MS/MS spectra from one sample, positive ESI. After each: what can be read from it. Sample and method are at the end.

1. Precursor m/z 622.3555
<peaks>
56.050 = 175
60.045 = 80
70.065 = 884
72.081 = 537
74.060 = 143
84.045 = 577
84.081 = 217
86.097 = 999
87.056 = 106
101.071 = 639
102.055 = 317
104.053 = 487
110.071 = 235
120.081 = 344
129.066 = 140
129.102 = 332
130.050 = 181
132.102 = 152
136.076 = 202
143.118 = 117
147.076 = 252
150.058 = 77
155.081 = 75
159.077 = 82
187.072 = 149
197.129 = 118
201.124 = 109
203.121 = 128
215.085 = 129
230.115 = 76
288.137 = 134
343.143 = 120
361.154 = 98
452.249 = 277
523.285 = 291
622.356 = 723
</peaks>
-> Tentative formulas, best first: C28H52N3O12+ (94% of fragment height). If C28H52N3O12+: main product ions: 523.285 C23H43N2O11+, 452.249 C20H38NO10+, 230.115 C9H16N3O4+, 215.085 C17H11+, 201.124 C9H17N2O3+, 197.129 C10H17N2O2+, 187.072 C7H11N2O4+, 159.077 C6H11N2O3+, 155.081 C7H11N2O2+, 147.076 C5H11N2O3+, 143.118 C7H15N2O+, 136.076 C8H10NO+, 132.102 C6H14NO2+, 130.050 C5H8NO3+, 129.066 C5H9N2O2+, 120.081 C8H10N+, 110.071 C5H8N3+, 102.055 C4H8NO2+, 101.071 C4H9N2O+, 87.056 C3H7N2O+, 86.097 C5H12N+, 84.081 C5H10N+, 84.045 C4H6NO+, 74.060 C3H8NO+, 72.081 C4H10N+, 70.065 C4H8N+, 60.045 C2H6NO+, 56.050 C3H6N+. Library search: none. Retention time: 2.7 min.

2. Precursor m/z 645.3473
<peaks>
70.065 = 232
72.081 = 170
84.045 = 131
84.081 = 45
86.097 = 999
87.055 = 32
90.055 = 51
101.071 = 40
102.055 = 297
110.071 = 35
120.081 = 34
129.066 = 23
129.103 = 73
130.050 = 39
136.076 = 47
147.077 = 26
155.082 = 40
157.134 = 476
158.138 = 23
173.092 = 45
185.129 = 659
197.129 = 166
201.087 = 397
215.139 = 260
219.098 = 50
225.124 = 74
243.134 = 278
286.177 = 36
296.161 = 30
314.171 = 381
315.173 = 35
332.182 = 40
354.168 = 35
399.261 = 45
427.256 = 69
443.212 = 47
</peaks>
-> Likely formula C28H48N6O11 ([M+H]+, ion C28H49N6O11+). Retention time: 2.6 min.
Assigned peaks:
- 314.171 C14H24N3O5+
- 243.134 C11H19N2O4+
- 225.124 C11H17N2O3+
- 215.139 C10H19N2O3+
- 201.087 C8H13N2O4+
- 197.129 C10H17N2O2+
- 185.129 C9H17N2O2+
- 173.092 C7H13N2O3+
- 157.134 C8H17N2O+
- 155.082 C7H11N2O2+
- 136.076 C8H10NO+
- 102.055 C4H8NO2+
- 90.055 C3H8NO2+
- 86.097 C5H12N+
- 84.081 C5H10N+
- 84.045 C4H6NO+
- 72.081 C4H10N+
- 70.065 C4H8N+

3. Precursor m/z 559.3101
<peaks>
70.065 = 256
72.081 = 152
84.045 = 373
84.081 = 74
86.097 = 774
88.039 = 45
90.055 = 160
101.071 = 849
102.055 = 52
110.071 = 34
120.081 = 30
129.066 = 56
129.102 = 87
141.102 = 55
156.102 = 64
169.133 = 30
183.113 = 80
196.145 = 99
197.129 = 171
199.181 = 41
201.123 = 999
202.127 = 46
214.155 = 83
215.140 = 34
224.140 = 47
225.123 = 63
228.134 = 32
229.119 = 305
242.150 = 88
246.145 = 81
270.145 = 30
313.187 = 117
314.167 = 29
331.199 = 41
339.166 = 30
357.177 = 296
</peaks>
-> Likely formula C24H42N6O9 ([M+H]+, ion C24H43N6O9+). Retention time: 2.7 min.
Assigned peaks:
- 357.177 C15H25N4O6+
- 331.199 C14H27N4O5+
- 246.145 C10H20N3O4+
- 242.150 C11H20N3O3+
- 229.119 C10H17N2O4+
- 225.123 C11H17N2O3+
- 224.140 C11H18N3O2+
- 214.155 C10H20N3O2+
- 201.123 C9H17N2O3+
- 199.181 C11H23N2O+
- 197.129 C10H17N2O2+
- 196.145 C10H18N3O+
- 183.113 C9H15N2O2+
- 156.102 C8H14NO2+
- 141.102 C7H13N2O+
- 129.066 C5H9N2O2+
- 102.055 C4H8NO2+
- 101.071 C4H9N2O+
- 90.055 C3H8NO2+
- 88.039 C3H6NO2+
- 86.097 C5H12N+
- 84.081 C5H10N+
- 84.045 C4H6NO+
- 72.081 C4H10N+
- 70.065 C4H8N+
Ranked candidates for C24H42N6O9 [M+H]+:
- CC(C)CC(NC(=O)C(N)CC(=O)O)C(=O)NC(CCC(N)=O)C(=O)NC(CC(C)C)C(=O)NC(C)C(=O)O (in silico): 0.10
- none of these: 0.90

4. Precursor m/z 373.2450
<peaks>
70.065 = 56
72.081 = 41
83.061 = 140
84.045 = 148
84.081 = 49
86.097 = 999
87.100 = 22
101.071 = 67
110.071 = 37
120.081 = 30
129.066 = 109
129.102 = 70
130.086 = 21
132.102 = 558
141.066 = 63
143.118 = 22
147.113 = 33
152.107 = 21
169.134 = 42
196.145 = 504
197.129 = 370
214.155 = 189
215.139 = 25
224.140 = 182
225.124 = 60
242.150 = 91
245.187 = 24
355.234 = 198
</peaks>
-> [M+H]+ of C17H32N4O5; a weak lead is Gln-Leu-Ile, CCC(C)C(NC(=O)C(CC(C)C)NC(=O)C(N)CCC(N)=O)C(=O)O or something close to it. Retention time: 2.6 min.
Assigned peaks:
- 355.234 C17H31N4O4+ (loss of H2O)
- 242.150 C11H20N3O3+ (loss of C6H13NO2)
- 225.124 C11H17N2O3+ (loss of C6H16N2O2)
- 224.140 C11H18N3O2+ (loss of C6H15NO3)
- 214.155 C10H20N3O2+ (loss of C7H13NO3)
- 197.129 C10H17N2O2+ (loss of C7H16N2O3)
- 196.145 C10H18N3O+ (loss of C7H15NO4)
- 169.134 C9H17N2O+
- 141.066 C6H9N2O2+
- 132.102 C6H14NO2+
- 129.066 C5H9N2O2+
- 101.071 C4H9N2O+
- 86.097 C5H12N+
- 84.081 C5H10N+
- 84.045 C4H6NO+
- 83.061 C4H7N2+
- 72.081 C4H10N+
- 70.065 C4H8N+
Ranked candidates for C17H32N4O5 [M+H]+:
- Gln-Ile-Leu, CCC(C)C(NC(=O)C(N)CCC(N)=O)C(=O)NC(CC(C)C)C(=O)O: 0.08
- Gln-Leu-Ile, CCC(C)C(NC(=O)C(CC(C)C)NC(=O)C(N)CCC(N)=O)C(=O)O: 0.05
- Gln-Leu-Leu, CC(C)CC(NC(=O)C(CC(C)C)NC(=O)C(N)CCC(N)=O)C(=O)O: 0.05
- none of these: 0.82

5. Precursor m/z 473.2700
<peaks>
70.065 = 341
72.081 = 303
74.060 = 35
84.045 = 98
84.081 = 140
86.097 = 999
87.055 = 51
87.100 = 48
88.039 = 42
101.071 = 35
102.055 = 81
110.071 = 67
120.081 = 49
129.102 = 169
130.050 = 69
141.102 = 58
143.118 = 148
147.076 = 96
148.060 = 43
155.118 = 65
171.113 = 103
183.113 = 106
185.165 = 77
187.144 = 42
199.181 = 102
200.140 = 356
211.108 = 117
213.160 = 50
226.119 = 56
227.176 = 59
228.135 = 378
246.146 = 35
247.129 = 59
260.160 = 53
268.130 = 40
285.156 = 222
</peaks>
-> By mass alone: 171.113 C8H15N2O2+, 155.118 C8H15N2O+, 147.076 C5H11N2O3+, 143.118 C7H15N2O+, 130.050 C5H8NO3+, 110.071 C5H8N3+, 102.055 C4H8NO2+, 87.055 C3H7N2O+, 86.097 C5H12N+, 84.081 C5H10N+, 84.045 C4H6NO+, 72.081 C4H10N+, 70.065 C4H8N+. Often a marker: 86.097 (leucine or isoleucine immonium), 70.065 (proline immonium); isomers are possible. No confident formula. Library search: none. Retention time: 2.5 min.

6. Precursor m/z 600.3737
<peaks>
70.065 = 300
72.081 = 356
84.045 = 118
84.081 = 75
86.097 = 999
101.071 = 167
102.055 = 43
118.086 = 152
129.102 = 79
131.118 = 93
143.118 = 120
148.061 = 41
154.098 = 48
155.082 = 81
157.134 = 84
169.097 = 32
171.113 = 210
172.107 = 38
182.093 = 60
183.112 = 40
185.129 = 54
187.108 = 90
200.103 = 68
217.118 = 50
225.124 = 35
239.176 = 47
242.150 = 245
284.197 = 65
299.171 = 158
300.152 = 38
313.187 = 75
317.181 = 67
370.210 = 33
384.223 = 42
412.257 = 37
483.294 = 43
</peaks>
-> Likely formula C27H49N7O8 ([M+H]+, ion C27H50N7O8+). Retention time: 2.7 min.
Assigned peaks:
- 384.223 C17H30N5O5+
- 317.181 C13H25N4O5+
- 284.197 C14H26N3O3+
- 242.150 C11H20N3O3+
- 239.176 C13H23N2O2+
- 217.118 C9H17N2O4+
- 200.103 C8H14N3O3+
- 187.108 C8H15N2O3+
- 185.129 C9H17N2O2+
- 182.093 C8H12N3O2+
- 171.113 C8H15N2O2+
- 157.134 C8H17N2O+
- 155.082 C7H11N2O2+
- 154.098 C7H12N3O+
- 148.061 C5H10NO4+
- 143.118 C7H15N2O+
- 131.118 C6H15N2O+
- 118.086 C5H12NO2+
- 102.055 C4H8NO2+
- 101.071 C4H9N2O+
- 86.097 C5H12N+
- 84.081 C5H10N+
- 84.045 C4H6NO+
- 72.081 C4H10N+
- 70.065 C4H8N+

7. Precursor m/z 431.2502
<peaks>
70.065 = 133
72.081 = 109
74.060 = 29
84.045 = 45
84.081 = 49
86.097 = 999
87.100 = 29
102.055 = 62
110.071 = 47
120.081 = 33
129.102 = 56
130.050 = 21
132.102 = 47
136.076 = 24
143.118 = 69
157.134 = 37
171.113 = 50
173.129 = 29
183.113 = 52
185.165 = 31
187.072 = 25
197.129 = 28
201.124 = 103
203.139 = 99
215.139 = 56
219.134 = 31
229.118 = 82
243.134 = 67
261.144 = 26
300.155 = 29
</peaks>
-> [M+H]+ of C19H34N4O7; a weak lead is CCC(C)C(N)C(=O)NC(C)C(=O)NC(C(=O)NC(CCC(=O)O)C(=O)O)C(C)C or something close to it. Retention time: 2.6 min.
Assigned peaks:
- 243.134 C11H19N2O4+ (loss of C8H16N2O3)
- 229.118 C10H17N2O4+
- 215.139 C10H19N2O3+
- 203.139 C9H19N2O3+
- 201.124 C9H17N2O3+
- 183.113 C9H15N2O2+
- 171.113 C8H15N2O2+
- 143.118 C7H15N2O+
- 132.102 C6H14NO2+
- 110.071 C5H8N3+
- 102.055 C4H8NO2+
- 86.097 C5H12N+
- 84.081 C5H10N+
- 84.045 C4H6NO+
- 72.081 C4H10N+
- 70.065 C4H8N+

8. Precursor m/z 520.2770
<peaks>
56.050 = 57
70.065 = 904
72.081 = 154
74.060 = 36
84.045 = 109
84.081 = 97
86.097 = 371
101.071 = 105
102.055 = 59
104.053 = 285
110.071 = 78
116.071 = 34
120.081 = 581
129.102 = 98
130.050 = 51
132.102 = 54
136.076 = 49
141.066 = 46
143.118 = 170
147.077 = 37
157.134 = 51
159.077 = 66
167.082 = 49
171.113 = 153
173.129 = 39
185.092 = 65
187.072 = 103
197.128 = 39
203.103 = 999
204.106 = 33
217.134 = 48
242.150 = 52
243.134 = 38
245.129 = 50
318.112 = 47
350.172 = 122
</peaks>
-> Likely formula C25H37N5O7 ([M+H]+, ion C25H38N5O7+). Retention time: 2.6 min.
Assigned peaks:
- 350.172 C17H24N3O5+ (loss of C8H14N2O2)
- 245.129 C14H17N2O2+
- 242.150 C11H20N3O3+
- 217.134 C13H17N2O+
- 203.103 C8H15N2O4+
- 187.072 C7H11N2O4+
- 185.092 C8H13N2O3+
- 171.113 C8H15N2O2+
- 167.082 C8H11N2O2+
- 159.077 C6H11N2O3+
- 157.134 C8H17N2O+
- 143.118 C7H15N2O+
- 141.066 C6H9N2O2+
- 136.076 C8H10NO+
- 132.102 C6H14NO2+
- 130.050 C5H8NO3+
- 120.081 C8H10N+
- 110.071 C5H8N3+
- 102.055 C4H8NO2+
- 101.071 C4H9N2O+
- 86.097 C5H12N+
- 84.081 C5H10N+
- 84.045 C4H6NO+
- 72.081 C4H10N+
- 70.065 C4H8N+
- 56.050 C3H6N+

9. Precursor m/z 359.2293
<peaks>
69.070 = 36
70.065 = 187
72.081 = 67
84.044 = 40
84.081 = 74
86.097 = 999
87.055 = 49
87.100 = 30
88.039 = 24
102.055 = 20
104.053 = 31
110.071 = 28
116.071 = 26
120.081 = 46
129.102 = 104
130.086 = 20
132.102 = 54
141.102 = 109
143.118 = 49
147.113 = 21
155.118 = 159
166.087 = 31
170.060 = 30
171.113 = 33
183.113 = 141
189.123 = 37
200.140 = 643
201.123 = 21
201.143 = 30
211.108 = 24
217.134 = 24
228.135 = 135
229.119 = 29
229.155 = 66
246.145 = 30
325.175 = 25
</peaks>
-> [M+H]+ of C16H30N4O5; a weak lead is Asn-Leu-Ile, CCC(C)C(NC(=O)C(CC(C)C)NC(=O)C(N)CC(N)=O)C(=O)O or something close to it. Retention time: 2.6 min.
Assigned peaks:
- 229.155 C11H21N2O3+ (loss of C5H10N2O2)
- 228.135 C10H18N3O3+ (loss of C6H13NO2)
- 200.140 C9H18N3O2+ (loss of C7H13NO3)
- 183.113 C9H15N2O2+ (loss of C7H16N2O3)
- 155.118 C8H15N2O+
- 143.118 C7H15N2O+
- 141.102 C7H13N2O+
- 132.102 C6H14NO2+
- 120.081 C8H10N+
- 87.055 C3H7N2O+
- 86.097 C5H12N+
- 84.081 C5H10N+
- 84.044 C4H6NO+
- 72.081 C4H10N+
- 70.065 C4H8N+

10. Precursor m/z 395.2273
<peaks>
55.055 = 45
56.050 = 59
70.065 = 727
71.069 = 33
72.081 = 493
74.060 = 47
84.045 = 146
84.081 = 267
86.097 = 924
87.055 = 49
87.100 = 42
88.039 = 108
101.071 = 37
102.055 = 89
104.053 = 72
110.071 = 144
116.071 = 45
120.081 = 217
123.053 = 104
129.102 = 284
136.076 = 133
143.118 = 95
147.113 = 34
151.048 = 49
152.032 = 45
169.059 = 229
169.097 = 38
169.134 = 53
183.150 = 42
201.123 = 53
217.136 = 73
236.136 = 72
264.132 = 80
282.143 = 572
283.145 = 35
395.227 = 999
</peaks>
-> Best ion formula, uncertain: C17H32N4NaO5+. Retention time: 2.6 min.
Assigned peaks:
- 395.227 precursor
- 282.143 C11H21N3NaO4+ (loss of C6H11NO)
- 264.132 C11H19N3NaO3+ (loss of C6H13NO2)
- 236.136 C10H19N3NaO2+ (loss of C7H13NO3)
- 201.123 C9H17N2O3+ (loss of C8H15N2NaO2)
- 183.150 C10H19N2O+
- 169.134 C9H17N2O+
- 169.097 C8H13N2O2+
- 169.059 C5H10N2NaO3+
- 152.032 C5H7NNaO3+
- 151.048 C5H8N2NaO2+
- 143.118 C7H15N2O+
- 136.076 C8H10NO+
- 123.053 C4H8N2NaO+
- 120.081 C8H10N+
- 116.071 C5H10NO2+
- 110.071 C5H8N3+
- 102.055 C4H8NO2+
- 101.071 C4H9N2O+
- 88.039 C3H6NO2+
- 87.055 C3H7N2O+
- 86.097 C5H12N+
- 84.081 C5H10N+
- 84.045 C4H6NO+
- 74.060 C3H8NO+
- 72.081 C4H10N+
- 70.065 C4H8N+
- 56.050 C3H6N+
- 55.055 C4H7+

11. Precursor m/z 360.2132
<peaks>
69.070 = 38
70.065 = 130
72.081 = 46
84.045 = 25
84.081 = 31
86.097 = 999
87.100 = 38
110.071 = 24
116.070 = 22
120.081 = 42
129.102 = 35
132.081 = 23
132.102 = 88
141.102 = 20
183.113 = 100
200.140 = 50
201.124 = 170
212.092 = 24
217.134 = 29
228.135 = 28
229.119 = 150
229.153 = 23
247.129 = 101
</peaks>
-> [M+H]+ of C16H29N3O6; a weak lead is Leu-Asp-Ile, CCC(C)C(NC(=O)C(CC(=O)O)NC(=O)C(N)CC(C)C)C(=O)O or something close to it. Retention time: 2.6 min.
Assigned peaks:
- 247.129 C10H19N2O5+ (loss of C6H11NO)
- 229.119 C10H17N2O4+ (loss of C6H13NO2)
- 201.124 C9H17N2O3+ (loss of C7H13NO3)
- 200.140 C9H18N3O2+ (loss of C7H12O4)
- 183.113 C9H15N2O2+ (loss of C7H15NO4)
- 132.102 C6H14NO2+
- 120.081 C8H10N+
- 86.097 C5H12N+
- 72.081 C4H10N+
- 70.065 C4H8N+
Ranked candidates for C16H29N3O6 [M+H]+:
- Ile-Asp-Ile, CCC(C)C(N)C(=O)NC(CC(=O)O)C(=O)NC(C(=O)O)C(C)CC: 0.13
- Leu-Asp-Ile, CCC(C)C(NC(=O)C(CC(=O)O)NC(=O)C(N)CC(C)C)C(=O)O: 0.08
- Ile-Asp-Leu, CCC(C)C(N)C(=O)NC(CC(=O)O)C(=O)NC(CC(C)C)C(=O)O: 0.06
- Leu-Asp-Leu, CC(C)CC(N)C(=O)NC(CC(=O)O)C(=O)NC(CC(C)C)C(=O)O: 0.06
- none of these: 0.67

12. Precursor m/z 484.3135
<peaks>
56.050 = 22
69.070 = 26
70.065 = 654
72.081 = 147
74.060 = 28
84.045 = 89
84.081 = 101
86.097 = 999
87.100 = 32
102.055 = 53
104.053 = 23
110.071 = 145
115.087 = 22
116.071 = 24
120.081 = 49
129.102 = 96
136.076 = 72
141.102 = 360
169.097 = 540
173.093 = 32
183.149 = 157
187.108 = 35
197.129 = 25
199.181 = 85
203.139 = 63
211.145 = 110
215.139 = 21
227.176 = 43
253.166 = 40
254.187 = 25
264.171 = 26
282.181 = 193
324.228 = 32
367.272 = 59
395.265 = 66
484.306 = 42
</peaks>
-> Likely formula C23H41N5O6 ([M+H]+, ion C23H42N5O6+). Retention time: 2.6 min.
Assigned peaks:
- 395.265 C20H35N4O4+ (loss of C3H7NO2)
- 367.272 C19H35N4O3+ (loss of C4H7NO3)
- 282.181 C14H24N3O3+
- 253.166 C12H21N4O2+
- 227.176 C12H23N2O2+
- 211.145 C11H19N2O2+
- 203.139 C9H19N2O3+
- 199.181 C11H23N2O+
- 183.149 C10H19N2O+
- 169.097 C8H13N2O2+
- 141.102 C7H13N2O+
- 136.076 C8H10NO+
- 120.081 C8H10N+
- 110.071 C5H8N3+
- 102.055 C4H8NO2+
- 86.097 C5H12N+
- 84.081 C5H10N+
- 84.045 C4H6NO+
- 72.081 C4H10N+
- 70.065 C4H8N+
Ranked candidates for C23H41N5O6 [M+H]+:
- CCC(C)C(NC(=O)C(C)NC(=O)C1CCCN1)C(=O)NC(C(=O)NC(C)C(=O)O)C(C)CC (in silico): 0.12
- CC(C)CC(N)C(=O)N1CCCC1C(=O)NC(C)C(=O)NC(CC(C)C)C(=O)NC(C)C(=O)O (in silico): 0.03
- none of these: 0.85

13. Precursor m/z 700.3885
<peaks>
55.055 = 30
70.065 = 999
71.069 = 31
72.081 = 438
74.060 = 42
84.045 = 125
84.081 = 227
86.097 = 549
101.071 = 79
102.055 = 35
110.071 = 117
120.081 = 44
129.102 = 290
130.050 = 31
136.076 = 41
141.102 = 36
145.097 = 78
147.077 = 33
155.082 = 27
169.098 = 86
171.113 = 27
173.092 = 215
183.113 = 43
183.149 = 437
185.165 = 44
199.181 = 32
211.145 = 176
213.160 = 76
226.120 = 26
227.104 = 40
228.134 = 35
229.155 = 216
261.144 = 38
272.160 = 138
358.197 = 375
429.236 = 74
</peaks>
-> Likely formula C31H53N7O11 ([M+H]+, ion C31H54N7O11+). Retention time: 2.5 min.
Assigned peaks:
- 429.236 C19H33N4O7+
- 229.155 C11H21N2O3+
- 213.160 C11H21N2O2+
- 211.145 C11H19N2O2+
- 185.165 C10H21N2O+
- 183.149 C10H19N2O+
- 183.113 C9H15N2O2+
- 173.092 C7H13N2O3+
- 169.098 C8H13N2O2+
- 145.097 C6H13N2O2+
- 136.076 C8H10NO+
- 120.081 C8H10N+
- 110.071 C5H8N3+
- 101.071 C4H9N2O+
- 86.097 C5H12N+
- 84.081 C5H10N+
- 84.045 C4H6NO+
- 74.060 C3H8NO+
- 72.081 C4H10N+
- 70.065 C4H8N+
Ranked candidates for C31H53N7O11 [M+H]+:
- CC(C)CC(NC(=O)C1CCCN1C(=O)C(C)NC(=O)C(NC(=O)C(C)NC(=O)C(N)C(C)O)C(C)C)C(=O)NC(CCC(=O)O)C(=O)O (in silico): 0.13
- none of these: 0.87

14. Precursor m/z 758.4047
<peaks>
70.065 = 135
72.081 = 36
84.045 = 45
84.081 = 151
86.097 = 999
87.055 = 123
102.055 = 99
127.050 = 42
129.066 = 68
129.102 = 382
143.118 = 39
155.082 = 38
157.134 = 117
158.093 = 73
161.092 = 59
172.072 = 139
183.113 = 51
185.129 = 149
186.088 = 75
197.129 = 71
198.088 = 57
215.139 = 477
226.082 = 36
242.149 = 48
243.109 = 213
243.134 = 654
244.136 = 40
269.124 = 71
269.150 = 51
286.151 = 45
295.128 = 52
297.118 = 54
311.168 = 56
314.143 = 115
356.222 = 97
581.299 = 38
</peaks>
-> Likely formula C32H55N9O12 ([M+H]+, ion C32H56N9O12+). Retention time: 2.6 min.
Assigned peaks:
- 356.222 C22H30NO3+
- 314.143 C7H20N7O7+
- 311.168 C9H23N6O6+
- 297.118 C11H21O9+
- 243.134 C11H19N2O4+
- 215.139 C10H19N2O3+
- 198.088 C8H12N3O3+
- 197.129 C10H17N2O2+
- 186.088 C7H12N3O3+
- 185.129 C9H17N2O2+
- 183.113 C9H15N2O2+
- 172.072 C6H10N3O3+
- 161.092 C6H13N2O3+
- 158.093 C6H12N3O2+
- 157.134 C8H17N2O+
- 129.066 C5H9N2O2+
- 127.050 C5H7N2O2+
- 102.055 C4H8NO2+
- 87.055 C3H7N2O+
- 86.097 C5H12N+
- 84.081 C5H10N+
- 84.045 C4H6NO+
- 70.065 C4H8N+

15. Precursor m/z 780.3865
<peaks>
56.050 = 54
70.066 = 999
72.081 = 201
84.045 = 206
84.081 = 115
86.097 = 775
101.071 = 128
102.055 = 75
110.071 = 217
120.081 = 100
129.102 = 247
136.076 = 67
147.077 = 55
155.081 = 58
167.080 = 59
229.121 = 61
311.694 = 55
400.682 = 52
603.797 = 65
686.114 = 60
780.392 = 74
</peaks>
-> Likely formula C32H55N9O12 ([M+Na]+, ion C32H55N9NaO12+). Another ion of the same compound would help confirm this. Retention time: 2.6 min.
Assigned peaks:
- 780.392 precursor
- 155.081 C7H11N2O2+
- 147.077 C5H11N2O3+
- 136.076 C8H10NO+
- 120.081 C8H10N+
- 110.071 C5H8N3+
- 102.055 C4H8NO2+
- 101.071 C4H9N2O+
- 86.097 C5H12N+
- 84.081 C5H10N+
- 84.045 C4H6NO+
- 72.081 C4H10N+
- 70.066 C4H8N+
- 56.050 C3H6N+

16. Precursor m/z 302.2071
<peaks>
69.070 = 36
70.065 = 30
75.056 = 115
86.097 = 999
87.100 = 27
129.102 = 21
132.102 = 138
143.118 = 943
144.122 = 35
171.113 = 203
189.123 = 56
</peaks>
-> [M+H]+ of C14H27N3O4; a weak lead is Gly-Leu-Ile, CCC(C)C(NC(=O)C(CC(C)C)NC(=O)CN)C(=O)O or something close to it. Retention time: 2.6 min.
Assigned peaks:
- 189.123 C8H17N2O3+ (loss of C6H11NO)
- 171.113 C8H15N2O2+ (loss of C6H13NO2)
- 143.118 C7H15N2O+ (loss of C7H13NO3)
- 132.102 C6H14NO2+ (loss of C8H14N2O2)
- 86.097 C5H12N+
- 75.056 C2H7N2O+
Ranked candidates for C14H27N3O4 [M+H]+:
- Gly-Ile-Ile, CCC(C)C(NC(=O)C(NC(=O)CN)C(C)CC)C(=O)O: 0.17
- Gly-Leu-Ile, CCC(C)C(NC(=O)C(CC(C)C)NC(=O)CN)C(=O)O: 0.05
- Gly-Ile-Leu, CCC(C)C(NC(=O)CN)C(=O)NC(CC(C)C)C(=O)O: 0.04
- none of these: 0.74

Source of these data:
Species: Mus musculus
Instrument: Q Exactive
Study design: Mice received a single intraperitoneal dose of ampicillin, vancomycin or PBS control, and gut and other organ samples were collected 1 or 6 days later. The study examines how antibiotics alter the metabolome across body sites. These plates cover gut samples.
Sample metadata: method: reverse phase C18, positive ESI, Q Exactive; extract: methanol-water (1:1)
Data set: ABX 3D Mouse Plates 1-16
